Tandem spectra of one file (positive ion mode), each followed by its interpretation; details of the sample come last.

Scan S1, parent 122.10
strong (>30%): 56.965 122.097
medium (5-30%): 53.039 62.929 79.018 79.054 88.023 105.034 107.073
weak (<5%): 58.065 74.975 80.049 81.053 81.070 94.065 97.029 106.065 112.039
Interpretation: Unassigned. Elutes at 11.1 min.

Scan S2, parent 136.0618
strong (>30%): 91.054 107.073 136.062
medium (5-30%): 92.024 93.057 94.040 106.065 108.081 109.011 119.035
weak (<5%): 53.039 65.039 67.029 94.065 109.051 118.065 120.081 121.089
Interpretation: By mass alone: 119.035 C5H3N4+, 106.065 C7H8N+, 94.040 C4H4N3+, 92.024 C4H2N3+, 91.054 C7H7+, 65.039 C5H5+. Elutes at 11.2 min.

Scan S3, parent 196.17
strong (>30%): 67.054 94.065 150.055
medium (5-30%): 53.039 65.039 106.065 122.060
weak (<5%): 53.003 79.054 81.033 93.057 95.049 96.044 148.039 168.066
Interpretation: By mass alone: 94.065 C6H8N+, 67.054 C5H7+, 65.039 C5H5+, 53.039 C4H5+. Elutes at 11.3 min.

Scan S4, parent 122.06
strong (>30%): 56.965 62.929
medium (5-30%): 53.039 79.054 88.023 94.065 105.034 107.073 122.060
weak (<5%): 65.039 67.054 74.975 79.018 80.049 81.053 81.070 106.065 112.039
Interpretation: By mass alone: 94.065 C6H8N+, 79.054 C6H7+, 53.039 C4H5+. Elutes at 11.3 min.

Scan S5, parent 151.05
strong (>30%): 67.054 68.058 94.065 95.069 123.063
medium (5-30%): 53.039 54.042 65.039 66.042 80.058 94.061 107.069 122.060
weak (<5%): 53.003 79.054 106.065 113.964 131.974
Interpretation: By mass alone: 67.054 C5H7+, 65.039 C5H5+, 53.039 C4H5+. Elutes at 11.3 min.

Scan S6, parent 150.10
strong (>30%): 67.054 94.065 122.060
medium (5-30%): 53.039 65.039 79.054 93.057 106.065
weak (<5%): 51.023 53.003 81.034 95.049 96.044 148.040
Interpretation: By mass alone: 67.054 C5H7+, 53.039 C4H5+. Elutes at 11.3 min.

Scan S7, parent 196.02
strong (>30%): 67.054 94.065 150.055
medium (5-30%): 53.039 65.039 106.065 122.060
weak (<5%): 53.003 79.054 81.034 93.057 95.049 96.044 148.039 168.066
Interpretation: Unknown. Elutes at 11.3 min.

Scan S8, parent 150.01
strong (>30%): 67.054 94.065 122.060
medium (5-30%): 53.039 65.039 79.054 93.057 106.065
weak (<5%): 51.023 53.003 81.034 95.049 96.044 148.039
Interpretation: Not annotated. Elutes at 11.3 min.

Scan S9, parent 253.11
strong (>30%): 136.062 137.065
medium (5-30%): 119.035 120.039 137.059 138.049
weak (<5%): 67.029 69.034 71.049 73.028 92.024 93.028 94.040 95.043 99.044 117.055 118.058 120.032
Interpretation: By mass alone: 119.035 C5H3N4+. Elutes at 11.3 min.

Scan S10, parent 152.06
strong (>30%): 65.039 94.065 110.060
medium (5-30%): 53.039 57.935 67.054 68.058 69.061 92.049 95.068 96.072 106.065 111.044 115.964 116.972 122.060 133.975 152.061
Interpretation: By mass alone: 111.044 C6H7O2+, 110.060 C6H8NO+, 106.065 C7H8N+, 94.065 C6H8N+, 92.049 C6H6N+. Elutes at 11.3 min.

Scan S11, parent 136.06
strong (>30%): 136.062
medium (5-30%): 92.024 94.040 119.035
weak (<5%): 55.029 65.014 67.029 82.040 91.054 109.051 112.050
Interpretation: By mass alone: 119.035 C5H3N4+, 109.051 C4H5N4+, 94.040 C4H4N3+, 92.024 C4H2N3+, 67.029 C3H3N2+. Elutes at 11.4 min.

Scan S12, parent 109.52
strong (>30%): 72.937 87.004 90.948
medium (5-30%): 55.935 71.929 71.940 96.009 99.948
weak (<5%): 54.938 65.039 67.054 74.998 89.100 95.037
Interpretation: Reads as inorganic or metal-containing ion. Confidence 0.80. Elutes at 11.4 min.

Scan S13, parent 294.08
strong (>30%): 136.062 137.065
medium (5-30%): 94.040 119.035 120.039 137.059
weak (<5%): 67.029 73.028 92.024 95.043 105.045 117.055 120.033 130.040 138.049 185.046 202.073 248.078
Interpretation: By mass alone: 136.062 C5H6N5+, 119.035 C5H3N4+, 94.040 C4H4N3+. Elutes at 11.4 min.

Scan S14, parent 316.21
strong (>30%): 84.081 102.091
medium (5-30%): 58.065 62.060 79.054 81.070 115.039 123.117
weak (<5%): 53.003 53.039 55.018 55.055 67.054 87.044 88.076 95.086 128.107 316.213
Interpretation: By mass alone: 123.117 C9H15+, 115.039 C5H7O3+, 102.091 C5H12NO+, 84.081 C5H10N+, 81.070 C6H9+, 79.054 C6H7+, 62.060 C2H8NO+, 58.065 C3H8N+. Elutes at 11.4 min.

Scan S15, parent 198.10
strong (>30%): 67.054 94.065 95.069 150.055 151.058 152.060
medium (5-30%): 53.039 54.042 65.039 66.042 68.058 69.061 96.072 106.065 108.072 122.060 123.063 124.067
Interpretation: By mass alone: 122.060 C7H8NO+, 106.065 C7H8N+, 94.065 C6H8N+, 67.054 C5H7+, 65.039 C5H5+, 53.039 C4H5+. Elutes at 11.5 min.

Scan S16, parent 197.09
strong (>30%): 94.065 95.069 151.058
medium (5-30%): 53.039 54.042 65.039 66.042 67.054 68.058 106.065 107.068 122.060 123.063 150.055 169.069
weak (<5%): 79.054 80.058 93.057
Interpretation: By mass alone: 67.054 C5H7+, 53.039 C4H5+. Elutes at 11.5 min.

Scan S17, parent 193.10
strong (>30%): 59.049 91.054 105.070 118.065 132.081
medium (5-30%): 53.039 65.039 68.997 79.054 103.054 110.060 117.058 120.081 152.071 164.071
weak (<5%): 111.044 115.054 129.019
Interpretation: By mass alone: 105.070 C8H9+, 103.054 C8H7+, 91.054 C7H7+, 79.054 C6H7+, 65.039 C5H5+, 59.049 C3H7O+, 53.039 C4H5+. Elutes at 11.5 min.

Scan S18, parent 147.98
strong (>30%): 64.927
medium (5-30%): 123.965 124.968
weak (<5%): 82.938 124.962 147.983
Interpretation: Reads as inorganic or metal-containing ion. Confidence 0.80. Elutes at 11.5 min.

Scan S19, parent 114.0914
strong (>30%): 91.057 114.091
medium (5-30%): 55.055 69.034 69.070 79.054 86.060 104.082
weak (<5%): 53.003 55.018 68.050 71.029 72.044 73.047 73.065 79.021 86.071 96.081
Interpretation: By mass alone: 96.081 C6H10N+, 86.071 C3H8N3+, 86.060 C4H8NO+, 73.065 C4H9O+, 72.044 C3H6NO+, 69.070 C5H9+, 69.034 C4H5O+, 68.050 C4H6N+, 55.055 C4H7+. Elutes at 11.5 min.

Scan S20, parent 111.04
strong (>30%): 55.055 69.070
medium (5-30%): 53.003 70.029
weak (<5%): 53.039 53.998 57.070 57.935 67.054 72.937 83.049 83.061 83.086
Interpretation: Unknown. Elutes at 11.6 min.

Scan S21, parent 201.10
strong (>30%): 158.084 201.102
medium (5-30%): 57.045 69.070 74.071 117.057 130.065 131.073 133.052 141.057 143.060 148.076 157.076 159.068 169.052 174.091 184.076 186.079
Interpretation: By mass alone: 157.076 C10H9N2+, 143.060 C9H7N2+, 74.071 C2H8N3+, 69.070 C5H9+, 57.045 C2H5N2+. Elutes at 11.6 min.

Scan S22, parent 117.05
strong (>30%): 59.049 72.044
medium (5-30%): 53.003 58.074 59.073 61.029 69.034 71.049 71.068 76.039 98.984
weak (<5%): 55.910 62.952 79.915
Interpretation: Unknown. Elutes at 11.6 min.

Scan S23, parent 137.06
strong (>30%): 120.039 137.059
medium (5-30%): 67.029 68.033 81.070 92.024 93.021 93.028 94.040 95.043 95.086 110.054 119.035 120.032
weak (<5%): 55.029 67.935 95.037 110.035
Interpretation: By mass alone: 94.040 C4H4N3+, 92.024 C4H2N3+, 81.070 C6H9+, 67.029 C3H3N2+. Elutes at 11.6 min.

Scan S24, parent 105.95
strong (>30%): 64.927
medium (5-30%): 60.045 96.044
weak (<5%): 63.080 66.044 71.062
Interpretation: Unassigned. Elutes at 11.6 min.

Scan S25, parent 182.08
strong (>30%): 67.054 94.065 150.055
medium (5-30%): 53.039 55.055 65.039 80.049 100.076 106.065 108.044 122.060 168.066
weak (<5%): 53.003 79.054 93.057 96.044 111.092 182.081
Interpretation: By mass alone: 168.066 C8H10NO3+, 122.060 C7H8NO+, 108.044 C6H6NO+, 106.065 C7H8N+, 100.076 C5H10NO+, 94.065 C6H8N+, 80.049 C5H6N+, 67.054 C5H7+, 65.039 C5H5+, 55.055 C4H7+, 53.039 C4H5+. Elutes at 11.6 min.

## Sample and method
MS platform: Q Exactive
Study design: Reference metabolite standards were measured by pHILIC and HILIC LC-MS and MS/MS for metabolite identification. Standards were split into three mixtures to limit solubility, co-elution and isomer problems.
Method: MS/MS fragmentation, positive mode
Run type: standard
Material: metabolite standard mixture 2 (amino acids, organic acids, sugars, lactones, carnitine, choline)
Study: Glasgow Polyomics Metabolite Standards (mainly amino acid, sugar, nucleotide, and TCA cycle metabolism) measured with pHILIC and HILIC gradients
Keywords: Metabolite Standards, Reference Compounds, Amino acids, Sugars, TCA cycle intermediates, pHILIC
Accession: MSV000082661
